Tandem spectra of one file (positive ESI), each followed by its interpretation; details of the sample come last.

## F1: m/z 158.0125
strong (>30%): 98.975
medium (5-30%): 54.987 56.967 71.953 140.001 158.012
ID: Likely inorganic or metal-containing ion. tR 0.1 min.

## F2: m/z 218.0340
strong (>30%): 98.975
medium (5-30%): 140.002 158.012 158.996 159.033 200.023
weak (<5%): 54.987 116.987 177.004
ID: Probably not a sample metabolite as such: calcium adduct ion, CaC6H12NO5+. tR 0.1 min.

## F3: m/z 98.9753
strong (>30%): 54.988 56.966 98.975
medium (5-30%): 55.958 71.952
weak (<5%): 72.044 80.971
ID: Likely inorganic or metal-containing ion. tR 0.1 min.

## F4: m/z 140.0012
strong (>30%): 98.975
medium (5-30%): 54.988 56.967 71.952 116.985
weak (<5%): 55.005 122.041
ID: Likely inorganic or metal-containing ion. tR 0.1 min.

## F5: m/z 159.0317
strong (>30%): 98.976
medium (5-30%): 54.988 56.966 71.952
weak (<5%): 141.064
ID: Likely inorganic or metal-containing ion. tR 0.1 min.

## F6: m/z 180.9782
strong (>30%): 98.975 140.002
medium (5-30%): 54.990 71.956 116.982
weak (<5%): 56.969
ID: Likely inorganic or metal-containing ion. tR 0.1 min.

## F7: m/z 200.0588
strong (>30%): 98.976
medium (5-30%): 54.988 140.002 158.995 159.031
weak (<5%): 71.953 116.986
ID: Probably not a sample metabolite as such: calcium adduct ion, CaC7H14NO3+. tR 0.1 min.

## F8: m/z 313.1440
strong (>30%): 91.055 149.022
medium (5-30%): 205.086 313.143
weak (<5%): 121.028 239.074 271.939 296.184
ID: [M+H]+ of C19H20O4; probably Benzyl butyl phthalate, CCCCOC(=O)c1ccccc1C(=O)OCc1ccccc1 or a near isomer. Likely class: Benzene and substituted derivatives. tR 0.2 min.
Peak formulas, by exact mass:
- 313.143 C19H21O4+ precursor
- 205.086 C12H13O3+ loss of C7H8O
- 149.022 C8H5O3+ loss of C11H16O
- 91.055 C7H7+
Chance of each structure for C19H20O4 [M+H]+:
- Benzyl butyl phthalate, CCCCOC(=O)c1ccccc1C(=O)OCc1ccccc1 0.45
- none of these 0.55

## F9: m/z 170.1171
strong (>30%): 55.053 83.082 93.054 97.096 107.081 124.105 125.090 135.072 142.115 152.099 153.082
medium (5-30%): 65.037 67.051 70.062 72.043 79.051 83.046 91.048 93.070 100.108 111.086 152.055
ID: By mass alone: 93.070 C7H9+, 72.043 C3H6NO+, 55.053 C4H7+. tR 0.3 min.

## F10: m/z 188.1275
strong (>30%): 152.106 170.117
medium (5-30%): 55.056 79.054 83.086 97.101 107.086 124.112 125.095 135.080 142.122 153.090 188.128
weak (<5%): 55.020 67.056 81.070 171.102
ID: [M+H]+ of C9H17NO3; best candidate, uncertain: 9-amino-9-oxononanoic acid, NC(=O)CCCCCCCC(=O)O. Likely class: Fatty Acyls. tR 0.4 min.
Peak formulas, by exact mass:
- 188.128 C9H18NO3+ precursor
- 171.102 C9H15O3+ loss of NH3
- 170.117 C9H16NO2+ loss of H2O
- 153.090 C9H13O2+ loss of H2O + NH3
- 152.106 C9H14NO+ loss of 2 H2O
- 142.122 C8H16NO+ loss of CH2O2
- 135.080 C9H11O+ loss of 2 H2O + NH3
- 125.095 C8H13O+ loss of CH5NO2
- 124.112 C8H14N+ loss of CH2O2 + H2O
- 107.086 C8H11+ loss of CH7NO3
- 97.101 C7H13+ loss of C2H5NO3
- 83.086 C6H11+ loss of C3H7NO3
- 81.070 C6H9+ loss of C3H9NO3
- 79.054 C6H7+ loss of C3H11NO3
Chance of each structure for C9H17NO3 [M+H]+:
- 9-amino-9-oxononanoic acid, NC(=O)CCCCCCCC(=O)O 0.51
- 8-amino-7-oxononanoic acid, CC(N)C(=O)CCCCCC(=O)O 0.07
- 8-amino-2-methyl-8-oxooctanoic acid, CC(CCCCCC(N)=O)C(=O)O 0.05
- none of these 0.37

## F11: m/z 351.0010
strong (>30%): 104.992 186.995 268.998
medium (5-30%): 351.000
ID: Probably not a sample metabolite as such: salt cluster ion, C8H12O8Na5+. tR 0.4 min.

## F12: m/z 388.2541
strong (>30%): 133.085 371.228 388.252
medium (5-30%): 89.059 115.053 177.114 221.133 246.996 259.184 291.920 306.072 306.147 327.204 371.320
weak (<5%): 129.053 241.183 348.986
ID: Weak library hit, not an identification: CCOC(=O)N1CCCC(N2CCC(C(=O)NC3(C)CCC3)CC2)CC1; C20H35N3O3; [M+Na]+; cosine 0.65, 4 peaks. Mass differences fit NH3 to 371.228. By mass alone: 89.059 C4H9O2+. tR 0.4 min.

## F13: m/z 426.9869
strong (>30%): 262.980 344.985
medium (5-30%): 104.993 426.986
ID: Likely inorganic or metal-containing ion. tR 0.4 min.

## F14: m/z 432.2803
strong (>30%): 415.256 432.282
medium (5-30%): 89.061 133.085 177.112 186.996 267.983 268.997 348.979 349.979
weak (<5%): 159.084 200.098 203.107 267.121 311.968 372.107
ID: By mass alone: 89.061 C4H9O2+. tR 0.4 min.

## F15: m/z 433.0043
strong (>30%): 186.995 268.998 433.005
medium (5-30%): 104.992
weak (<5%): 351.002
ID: Probably not a sample metabolite as such: salt cluster ion, C10H15O10Na6+. tR 0.4 min.

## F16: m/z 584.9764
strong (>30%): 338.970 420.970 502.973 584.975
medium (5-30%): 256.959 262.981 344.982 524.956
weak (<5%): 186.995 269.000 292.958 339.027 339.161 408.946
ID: Likely inorganic or metal-containing ion. tR 0.4 min.

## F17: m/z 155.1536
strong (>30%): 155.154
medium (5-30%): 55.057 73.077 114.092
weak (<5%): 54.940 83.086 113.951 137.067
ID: By mass alone: 83.086 C6H11+, 73.077 C3H9N2+. tR 0.4 min.

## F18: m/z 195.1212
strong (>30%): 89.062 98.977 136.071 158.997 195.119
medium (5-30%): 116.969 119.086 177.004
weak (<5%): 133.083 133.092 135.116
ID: By mass alone: 135.116 C10H15+, 119.086 C9H11+. tR 0.4 min.

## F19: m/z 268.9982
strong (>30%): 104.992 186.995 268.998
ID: Probably not a sample metabolite as such: salt cluster ion, C6H9O6Na4+. tR 0.4 min.

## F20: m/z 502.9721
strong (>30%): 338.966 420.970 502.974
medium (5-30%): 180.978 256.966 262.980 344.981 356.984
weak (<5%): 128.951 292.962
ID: Likely inorganic or metal-containing ion. tR 0.4 min.

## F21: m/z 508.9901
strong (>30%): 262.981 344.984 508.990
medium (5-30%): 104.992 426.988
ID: Likely inorganic or metal-containing ion. tR 0.4 min.

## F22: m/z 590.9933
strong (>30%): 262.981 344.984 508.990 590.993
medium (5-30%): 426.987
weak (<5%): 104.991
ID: Likely inorganic or metal-containing ion. tR 0.5 min.

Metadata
Sample: method: positive mode; run type: standard; material: lipid standards
Dataset: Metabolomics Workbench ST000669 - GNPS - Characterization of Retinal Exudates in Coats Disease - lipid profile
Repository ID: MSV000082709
